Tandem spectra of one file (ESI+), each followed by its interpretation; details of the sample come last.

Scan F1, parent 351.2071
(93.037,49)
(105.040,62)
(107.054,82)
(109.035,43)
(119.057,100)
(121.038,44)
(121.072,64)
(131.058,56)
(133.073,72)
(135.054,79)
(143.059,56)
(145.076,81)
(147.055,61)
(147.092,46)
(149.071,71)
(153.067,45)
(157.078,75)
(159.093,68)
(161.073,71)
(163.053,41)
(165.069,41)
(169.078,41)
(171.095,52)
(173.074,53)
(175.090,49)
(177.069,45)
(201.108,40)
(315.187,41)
Unknown. tR 2.0 min.

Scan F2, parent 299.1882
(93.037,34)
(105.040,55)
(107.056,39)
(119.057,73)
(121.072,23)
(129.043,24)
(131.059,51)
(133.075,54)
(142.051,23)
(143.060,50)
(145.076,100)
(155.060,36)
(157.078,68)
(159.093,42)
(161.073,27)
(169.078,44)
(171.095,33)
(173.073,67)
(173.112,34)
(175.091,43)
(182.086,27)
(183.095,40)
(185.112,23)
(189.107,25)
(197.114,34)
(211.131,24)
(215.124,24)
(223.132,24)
Unknown. tR 1.9 min.

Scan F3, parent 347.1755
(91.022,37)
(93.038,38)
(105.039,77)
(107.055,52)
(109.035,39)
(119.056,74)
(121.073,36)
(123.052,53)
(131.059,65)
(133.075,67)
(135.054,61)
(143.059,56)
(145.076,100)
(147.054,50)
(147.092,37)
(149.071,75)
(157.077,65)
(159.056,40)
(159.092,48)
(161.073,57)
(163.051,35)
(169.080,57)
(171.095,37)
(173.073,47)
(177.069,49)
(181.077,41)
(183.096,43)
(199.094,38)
Unassigned. tR 2.0 min.

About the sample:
Sample origin: Sarcophyton glaucum
Instrument: maXis
Study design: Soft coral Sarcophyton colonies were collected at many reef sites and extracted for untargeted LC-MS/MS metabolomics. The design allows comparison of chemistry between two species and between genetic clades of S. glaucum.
Genotype: clade D
Method: C18 reverse phase, ESI positive, maXis
Material: soft coral tissue, dried
Latitude and longitude as deposited: 7.27 N, 134.53 E
Extract: dichloromethane-methanol (1:1)
Project: Sarcophyton coral samples from Palau
